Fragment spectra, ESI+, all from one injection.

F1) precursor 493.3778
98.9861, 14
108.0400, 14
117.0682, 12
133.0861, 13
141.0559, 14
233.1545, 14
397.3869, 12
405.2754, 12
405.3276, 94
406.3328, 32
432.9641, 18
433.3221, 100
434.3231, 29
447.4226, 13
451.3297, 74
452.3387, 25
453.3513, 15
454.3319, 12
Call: Precursor loses C3H6 to 451.3297. Low-mass fragments fit 133.0861 C6H13O3+. Elutes at 9.4 min.

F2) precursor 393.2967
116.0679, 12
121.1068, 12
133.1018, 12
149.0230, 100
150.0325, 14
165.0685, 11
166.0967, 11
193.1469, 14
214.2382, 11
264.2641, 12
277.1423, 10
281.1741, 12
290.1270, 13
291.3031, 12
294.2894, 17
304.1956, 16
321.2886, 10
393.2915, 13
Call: Tentative composition C22H42NaO4+. A better scan would help confirm this. Elutes at 8.9 min.

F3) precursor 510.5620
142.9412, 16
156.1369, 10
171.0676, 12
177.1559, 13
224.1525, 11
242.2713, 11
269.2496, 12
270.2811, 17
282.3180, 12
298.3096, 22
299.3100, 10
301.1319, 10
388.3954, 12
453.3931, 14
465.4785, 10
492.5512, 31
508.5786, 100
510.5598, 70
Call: Tentative composition C34H72NO+. A better scan would help confirm this. Elutes at 9.1 min.

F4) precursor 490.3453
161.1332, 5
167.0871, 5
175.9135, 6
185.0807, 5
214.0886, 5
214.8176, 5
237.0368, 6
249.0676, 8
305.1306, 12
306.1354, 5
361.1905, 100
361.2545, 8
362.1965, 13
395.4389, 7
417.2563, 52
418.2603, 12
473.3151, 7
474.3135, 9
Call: Tentative composition C31H44N3O2+. A better scan would help confirm this. Elutes at 8.9 min.
Peak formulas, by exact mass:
- 161.1332 C12H17+
- 361.1905 C23H25N2O2+
- 361.2545 C26H33O+
- 473.3151 C31H41N2O2+
- 474.3135 C30H40N3O2+

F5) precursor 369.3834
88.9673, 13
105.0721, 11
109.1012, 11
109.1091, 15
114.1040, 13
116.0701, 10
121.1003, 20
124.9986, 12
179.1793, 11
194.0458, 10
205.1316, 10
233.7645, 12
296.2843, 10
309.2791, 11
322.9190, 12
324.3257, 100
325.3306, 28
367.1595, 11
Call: Tentative composition C23H49N2O+. Elutes at 6.9 min.
Structure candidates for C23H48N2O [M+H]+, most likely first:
- Stearamidopropyl dimethylamine, CCCCCCCCCCCCCCCCCC(=O)NCCCN(C)C 0.31
- N-[3-(dimethylamino)propyl]-16-methylheptadecanamide, CC(C)CCCCCCCCCCCCCCC(=O)NCCCN(C)C 0.08
- something else 0.61
Peak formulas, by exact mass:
- 109.1012 C8H13+
- 121.1003 C9H13+
- 179.1793 C13H23+
- 324.3257 C21H42NO+

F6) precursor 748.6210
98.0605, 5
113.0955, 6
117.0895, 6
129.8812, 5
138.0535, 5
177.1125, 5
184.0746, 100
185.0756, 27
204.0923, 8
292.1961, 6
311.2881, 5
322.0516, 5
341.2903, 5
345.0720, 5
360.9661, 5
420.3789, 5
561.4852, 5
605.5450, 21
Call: Likely the lipid PC O-34:0 (C42H86NO7P, [M+H]+). Elutes at 7.3 min.
Peak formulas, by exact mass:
- 98.0605 C5H8NO+
- 113.0955 C7H13O+
- 184.0746 C12H10NO+

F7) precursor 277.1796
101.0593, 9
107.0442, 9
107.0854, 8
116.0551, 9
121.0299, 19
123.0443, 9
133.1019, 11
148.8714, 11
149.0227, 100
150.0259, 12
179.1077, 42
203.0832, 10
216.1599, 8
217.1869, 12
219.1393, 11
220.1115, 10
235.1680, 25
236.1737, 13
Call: Ion C17H25O3+, likely [M+H]+ of C17H24O3; structure open. Elutes at 6.5 min.
Structure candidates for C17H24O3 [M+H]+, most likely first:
- cyclandelate, CC1CC(OC(=O)C(O)c2ccccc2)CC(C)(C)C1 0.24
- something else 0.76
Peak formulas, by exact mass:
- 101.0593 C5H9O2+
- 107.0854 C8H11+
- 123.0443 C7H7O2+
- 133.1019 C10H13+
- 149.0227 C8H5O3+
- 235.1680 C15H23O2+

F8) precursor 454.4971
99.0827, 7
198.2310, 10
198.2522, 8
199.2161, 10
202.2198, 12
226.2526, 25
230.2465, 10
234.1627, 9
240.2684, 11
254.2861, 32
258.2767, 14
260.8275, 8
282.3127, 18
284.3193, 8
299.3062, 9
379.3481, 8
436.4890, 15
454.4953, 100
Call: Tentative composition C30H64NO+. Elutes at 8.7 min.

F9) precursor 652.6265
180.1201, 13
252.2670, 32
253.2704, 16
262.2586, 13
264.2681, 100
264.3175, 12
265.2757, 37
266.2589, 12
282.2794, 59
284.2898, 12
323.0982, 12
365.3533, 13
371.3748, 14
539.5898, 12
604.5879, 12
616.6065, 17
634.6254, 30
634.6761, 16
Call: Likely the lipid Cer 41:1;O3 (C41H81NO4, [M+H]+). Elutes at 9.5 min.

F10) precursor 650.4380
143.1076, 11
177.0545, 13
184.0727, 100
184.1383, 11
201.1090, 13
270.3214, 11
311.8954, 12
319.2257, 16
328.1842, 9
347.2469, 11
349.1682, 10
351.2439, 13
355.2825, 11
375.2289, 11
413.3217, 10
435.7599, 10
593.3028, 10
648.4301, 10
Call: Likely the lipid PC 25:1;O (C33H64NO9P, [M+H]+). Elutes at 7.3 min.
Peak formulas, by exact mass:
- 177.0545 C10H9O3+
- 184.0727 C5H15NO4P+
- 319.2257 C20H31O3+
- 347.2469 C21H33NO3+•
- 355.2825 C21H39O4+
- 375.2289 C19H36O5P+

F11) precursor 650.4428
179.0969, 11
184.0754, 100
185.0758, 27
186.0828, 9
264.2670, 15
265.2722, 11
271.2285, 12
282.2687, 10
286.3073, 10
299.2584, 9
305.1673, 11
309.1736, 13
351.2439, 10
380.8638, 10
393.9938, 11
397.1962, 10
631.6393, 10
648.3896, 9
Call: Likely the lipid PC 25:1;O (C33H64NO9P, [M+H]+). A better scan would help confirm this. Elutes at 7.4 min.
Peak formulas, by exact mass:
- 184.0754 C12H10NO+
- 264.2670 C18H34N+
- 271.2285 C19H29N+•
- 299.2584 C18H35O3+
- 309.1736 C20H23NO2+•
- 397.1962 C17H34O8P+

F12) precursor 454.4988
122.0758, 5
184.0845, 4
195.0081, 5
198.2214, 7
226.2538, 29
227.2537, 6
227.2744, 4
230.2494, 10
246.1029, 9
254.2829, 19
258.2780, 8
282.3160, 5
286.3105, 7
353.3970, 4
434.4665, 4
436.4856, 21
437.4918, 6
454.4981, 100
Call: Tentative composition C30H64NO+. Elutes at 9.0 min.

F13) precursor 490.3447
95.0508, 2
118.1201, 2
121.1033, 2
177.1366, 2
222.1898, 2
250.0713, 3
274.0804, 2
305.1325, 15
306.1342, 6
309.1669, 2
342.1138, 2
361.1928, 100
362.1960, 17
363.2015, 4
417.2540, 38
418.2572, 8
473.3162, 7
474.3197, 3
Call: Tentative composition C31H44N3O2+. A better scan would help confirm this. Elutes at 9.0 min.
Peak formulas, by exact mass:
- 361.1928 C23H25N2O2+
- 417.2540 C27H33N2O2+
- 473.3162 C31H41N2O2+

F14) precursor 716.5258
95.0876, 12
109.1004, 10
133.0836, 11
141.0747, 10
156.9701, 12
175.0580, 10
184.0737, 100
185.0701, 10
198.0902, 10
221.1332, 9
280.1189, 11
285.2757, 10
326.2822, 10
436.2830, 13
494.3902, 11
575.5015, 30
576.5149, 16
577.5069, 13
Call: Tentative composition C39H75NO8P+. Class: Glycerophospholipids. Elutes at 7.3 min.
Peak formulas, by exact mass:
- 109.1004 C8H13+
- 184.0737 C5H15NO4P+
- 198.0902 C13H12NO+
- 221.1332 C17H17+
- 280.1189 C14H18NO5+
- 326.2822 C23H36N+
- 436.2830 C21H43NO6P+
- 494.3902 C30H55O3P+•
- 575.5015 C37H67O4+

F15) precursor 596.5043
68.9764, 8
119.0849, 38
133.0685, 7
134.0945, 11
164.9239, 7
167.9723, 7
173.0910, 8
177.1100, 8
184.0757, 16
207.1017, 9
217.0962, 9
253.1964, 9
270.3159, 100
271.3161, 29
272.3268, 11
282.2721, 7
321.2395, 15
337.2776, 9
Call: Low-mass fragments fit 119.0849 C9H11+. Elutes at 7.1 min.

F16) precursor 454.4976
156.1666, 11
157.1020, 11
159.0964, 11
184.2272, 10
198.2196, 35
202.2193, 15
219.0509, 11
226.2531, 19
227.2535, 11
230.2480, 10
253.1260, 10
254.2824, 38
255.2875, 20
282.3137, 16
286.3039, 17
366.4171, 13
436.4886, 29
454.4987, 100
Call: Tentative composition C30H64NO+. Elutes at 8.7 min.

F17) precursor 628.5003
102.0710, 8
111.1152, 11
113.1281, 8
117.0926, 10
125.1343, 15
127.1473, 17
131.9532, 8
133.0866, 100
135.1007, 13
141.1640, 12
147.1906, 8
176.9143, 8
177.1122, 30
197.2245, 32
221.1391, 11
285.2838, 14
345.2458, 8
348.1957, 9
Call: Ion C32H70NO10+, likely [M+NH4]+ of C32H66O10; structure open. Class: Organooxygen compounds. Elutes at 7.6 min.
Structure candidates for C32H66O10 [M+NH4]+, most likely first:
- CCCCCCCCCCCCCCOCCOCCOCCOCCOCCOCCOCCOCCOCCO 0.38
- CCCCCCCCOCCOCCOCCOCCOCCOCCOCCOCCOCCOCCCCCC 0.04
- CC(C)(C)OCCCCCCCCCCCCOCCOCCOCCOCCOCCOCCOCCOCCO 0.04
- CCCCCCCOCCOCCOCCOCCOCCOCCOCCOCCOCCOCCCCCCC 0.03
- something else 0.51
Peak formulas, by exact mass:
- 127.1473 C9H19+
- 133.0866 C6H13O3+
- 135.1007 C6H15O3+
- 141.1640 C10H21+
- 177.1122 C8H17O4+
- 221.1391 C10H21O5+

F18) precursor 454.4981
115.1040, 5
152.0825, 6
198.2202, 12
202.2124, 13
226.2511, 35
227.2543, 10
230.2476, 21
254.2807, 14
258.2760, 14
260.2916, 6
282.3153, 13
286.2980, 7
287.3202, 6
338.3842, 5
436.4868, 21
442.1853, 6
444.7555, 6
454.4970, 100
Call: Tentative composition C30H64NO+. Elutes at 8.9 min.

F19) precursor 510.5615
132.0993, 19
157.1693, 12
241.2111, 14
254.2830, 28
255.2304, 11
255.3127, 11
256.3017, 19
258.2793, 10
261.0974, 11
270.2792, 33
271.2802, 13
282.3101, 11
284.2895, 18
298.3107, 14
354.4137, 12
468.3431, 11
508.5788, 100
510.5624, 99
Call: Tentative composition C34H72NO+. A better scan would help confirm this. Elutes at 9.1 min.

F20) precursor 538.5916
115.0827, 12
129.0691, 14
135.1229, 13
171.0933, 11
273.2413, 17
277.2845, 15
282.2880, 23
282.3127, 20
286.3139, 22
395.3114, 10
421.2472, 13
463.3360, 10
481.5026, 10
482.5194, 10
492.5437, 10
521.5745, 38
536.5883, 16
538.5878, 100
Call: Tentative composition C36H76NO+. Much of the strong signal is not assigned to this ion. Elutes at 8.7 min.

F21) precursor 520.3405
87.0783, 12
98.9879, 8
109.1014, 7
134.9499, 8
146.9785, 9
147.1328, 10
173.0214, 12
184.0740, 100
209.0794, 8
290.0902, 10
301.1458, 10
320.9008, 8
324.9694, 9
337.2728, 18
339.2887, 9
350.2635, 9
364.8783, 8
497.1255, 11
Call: Tentatively the lipid LPC 18:2 (C26H50NO7P, [M+H]+). Elutes at 5.8 min.
Peak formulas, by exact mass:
- 109.1014 C8H13+
- 173.0214 C3H10O6P+
- 184.0740 C5H15NO4P+
- 209.0794 C11H13O4+
- 290.0902 C12H19O6P+•
- 337.2728 C21H37O3+
- 339.2887 C21H39O3+

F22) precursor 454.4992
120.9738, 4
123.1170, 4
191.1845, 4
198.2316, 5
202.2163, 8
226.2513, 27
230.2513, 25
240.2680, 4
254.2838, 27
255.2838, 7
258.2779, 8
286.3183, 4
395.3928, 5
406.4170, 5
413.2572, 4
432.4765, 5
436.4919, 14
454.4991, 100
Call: Tentative composition C30H64NO+. Elutes at 9.6 min.

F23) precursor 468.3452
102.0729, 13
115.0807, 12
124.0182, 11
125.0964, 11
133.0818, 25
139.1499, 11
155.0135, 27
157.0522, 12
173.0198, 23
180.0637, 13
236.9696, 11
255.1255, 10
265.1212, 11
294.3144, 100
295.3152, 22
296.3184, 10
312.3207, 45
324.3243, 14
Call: Tentative composition C23H51NO6P+. A better scan would help confirm this. Elutes at 7.0 min.

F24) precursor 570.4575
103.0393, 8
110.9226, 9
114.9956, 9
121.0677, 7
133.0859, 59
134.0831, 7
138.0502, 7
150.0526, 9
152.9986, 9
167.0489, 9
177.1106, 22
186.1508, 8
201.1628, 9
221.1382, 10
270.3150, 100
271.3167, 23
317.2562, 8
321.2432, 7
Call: Tentative composition C29H64NO9+. Elutes at 7.2 min.
Peak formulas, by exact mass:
- 103.0393 C4H7O3+
- 133.0859 C6H13O3+
- 201.1628 C15H21+
- 221.1382 C10H21O5+
- 270.3150 C18H40N+

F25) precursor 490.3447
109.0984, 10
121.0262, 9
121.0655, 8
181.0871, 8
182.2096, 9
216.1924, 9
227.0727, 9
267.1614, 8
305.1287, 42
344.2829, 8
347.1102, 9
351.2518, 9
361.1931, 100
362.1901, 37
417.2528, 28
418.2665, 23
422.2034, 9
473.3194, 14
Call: Tentative composition C31H44N3O2+. A better scan would help confirm this. Elutes at 9.0 min.

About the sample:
Species named by the depositors: Pseudomonas aeruginosa group
Instrument: maXis
Health: cystic fibrosis
Material: sputum culture in artificial CF medium
Setting: pH 6
Data set: WinCF pH Experiments
Accession: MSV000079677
